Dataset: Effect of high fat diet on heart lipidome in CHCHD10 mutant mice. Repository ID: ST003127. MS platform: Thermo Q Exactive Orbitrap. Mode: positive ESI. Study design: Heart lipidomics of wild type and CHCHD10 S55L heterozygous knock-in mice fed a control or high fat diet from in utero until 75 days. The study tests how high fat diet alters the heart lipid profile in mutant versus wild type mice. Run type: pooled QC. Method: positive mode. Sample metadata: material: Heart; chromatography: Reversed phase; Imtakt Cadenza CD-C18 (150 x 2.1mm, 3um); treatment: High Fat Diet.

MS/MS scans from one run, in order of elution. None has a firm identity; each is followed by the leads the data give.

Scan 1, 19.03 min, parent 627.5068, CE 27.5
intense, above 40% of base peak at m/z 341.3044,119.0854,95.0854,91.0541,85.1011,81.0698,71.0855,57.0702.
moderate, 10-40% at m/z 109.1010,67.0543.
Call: Candidate ion formulas, none certain: C39H67N2O4+ (100% of fragment height). By mass alone: 119.0854 C9H11+, 109.1010 C8H13+, 95.0854 C7H11+, 91.0541 C7H7+, 85.1011 C6H13+, 81.0698 C6H9+, 71.0855 C5H11+, 67.0543 C5H7+, 57.0702 C4H9+. The spectrum may be mixed.

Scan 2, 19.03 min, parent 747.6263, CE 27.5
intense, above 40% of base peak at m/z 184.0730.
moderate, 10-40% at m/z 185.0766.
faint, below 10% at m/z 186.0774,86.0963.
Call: [M+H]+ of SM 37:1;O2, C42H85N2O6P. What was isolated is the M+2 isotope of that ion.

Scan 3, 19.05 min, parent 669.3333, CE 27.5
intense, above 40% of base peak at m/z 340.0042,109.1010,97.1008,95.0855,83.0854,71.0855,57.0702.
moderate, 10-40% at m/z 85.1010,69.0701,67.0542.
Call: By mass alone: 109.1010 C8H13+, 97.1008 C7H13+, 95.0855 C7H11+, 85.1010 C6H13+, 83.0854 C6H11+, 71.0855 C5H11+, 69.0701 C5H9+, 67.0542 C5H7+, 57.0702 C4H9+.

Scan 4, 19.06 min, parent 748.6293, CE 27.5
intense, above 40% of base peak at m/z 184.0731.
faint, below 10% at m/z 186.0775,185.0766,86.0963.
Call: Tentatively the lipid SM 36:1;O2 (C41H83N2O6P, [M+NH4]+). Another ion of the same compound would help confirm this. The spectrum may be mixed.

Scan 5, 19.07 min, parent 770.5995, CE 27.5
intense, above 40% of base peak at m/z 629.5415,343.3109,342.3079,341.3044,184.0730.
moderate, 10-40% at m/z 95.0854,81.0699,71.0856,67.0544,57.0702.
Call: By mass alone: 95.0854 C7H11+, 81.0699 C6H9+, 71.0856 C5H11+, 67.0544 C5H7+, 57.0702 C4H9+. The spectrum may be mixed.

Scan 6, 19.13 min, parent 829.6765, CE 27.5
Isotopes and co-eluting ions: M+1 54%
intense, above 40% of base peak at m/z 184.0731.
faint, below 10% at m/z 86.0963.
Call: Tentative composition C47H94N2O7P+.

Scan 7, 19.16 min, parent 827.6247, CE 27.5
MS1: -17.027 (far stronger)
intense, above 40% of base peak at m/z 184.0731.
moderate, 10-40% at m/z 186.0776,185.0766.
faint, below 10% at m/z 86.0963 [C5H12N+].
Call: Tentative composition C46H88N2O8P+.

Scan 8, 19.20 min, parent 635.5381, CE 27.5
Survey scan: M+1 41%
intense, above 40% of base peak at m/z 307.2989 [C21H39O+],121.1010 [C9H13+],97.0647 [C6H9O+],95.0854 [C7H11+],93.0698 [C7H9+],81.0699 [C6H9+],79.0542 [C6H7+],69.0700 [C5H9+],69.0336 [C4H5O+],67.0544 [C5H7+].
Call: Tentative composition C43H71O3+.

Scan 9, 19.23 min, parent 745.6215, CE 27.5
intense, above 40% of base peak at m/z 604.5371.
moderate, 10-40% at m/z 603.5335,184.0731,109.1011 [C8H13+],95.0854 [C7H11+],85.1011 [C6H13+],81.0699 [C6H9+],71.0856 [C5H11+],67.0544 [C5H7+],57.0702 [C4H9+].
Call: Ion C42H86N2O6P+, likely [M+H]+ of C42H85N2O6P; structure open. The spectrum may be mixed.

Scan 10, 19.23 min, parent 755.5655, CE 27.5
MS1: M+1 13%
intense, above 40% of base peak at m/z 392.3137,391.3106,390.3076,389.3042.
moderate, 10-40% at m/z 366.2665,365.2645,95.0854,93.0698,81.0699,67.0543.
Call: By mass alone: 95.0854 C7H11+, 93.0698 C7H9+, 81.0699 C6H9+, 67.0543 C5H7+.

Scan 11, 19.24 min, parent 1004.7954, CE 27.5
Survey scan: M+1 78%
intense, above 40% of base peak at m/z 309.2782 [C20H37O2+].
faint, below 10% at m/z 310.2812.
Call: Ion C56H110NO13+, likely [M+NH4]+ of C56H106O13; structure open.
Possible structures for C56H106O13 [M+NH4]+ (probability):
  0.14 CCCCCCCCC=CCCCCCCCC(=O)OCCOCCOCCOCCOCCOCCOCCOCCOCCOCCOC(=O)CCCCCCCC=CCCCCCCCC (in silico)
  0.86 not listed

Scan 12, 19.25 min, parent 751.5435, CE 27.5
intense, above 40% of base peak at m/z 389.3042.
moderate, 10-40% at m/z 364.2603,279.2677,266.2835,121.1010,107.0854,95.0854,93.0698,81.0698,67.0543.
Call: Tentative composition C43H77NO7P+. Likely class: Glycerophospholipids. What was isolated is the M+1 isotope of that ion.

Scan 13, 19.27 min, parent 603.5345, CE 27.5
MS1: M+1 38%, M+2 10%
intense, above 40% of base peak at m/z 603.5330 [C39H71O4+ precursor],109.1011 [C8H13+],95.0854 [C7H11+],85.1010 [C6H13+],81.0698 [C6H9+],71.0856 [C5H11+],67.0543 [C5H7+],57.0702 [C4H9+].
moderate, 10-40% at m/z 123.1166 [C9H15+],83.0854 [C6H11+].
Call: Ion C39H71O4+, likely [M+H-H2O]+ of C39H72O5; structure open. Likely class: Glycerolipids.

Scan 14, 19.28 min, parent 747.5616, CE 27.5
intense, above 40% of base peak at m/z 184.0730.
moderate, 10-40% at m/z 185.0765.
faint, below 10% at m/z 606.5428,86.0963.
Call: Candidate ion formulas, none certain: C40H80N2O8P+ (100% of fragment height). Top candidate: [M+H]+ of C40H79N2O8P. The spectrum may be mixed.

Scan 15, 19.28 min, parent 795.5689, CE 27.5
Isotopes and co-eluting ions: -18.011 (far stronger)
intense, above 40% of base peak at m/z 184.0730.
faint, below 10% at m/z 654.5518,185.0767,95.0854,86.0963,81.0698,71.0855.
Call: Tentative composition C45H81NO8P+. What was isolated is the M+1 isotope of that ion.
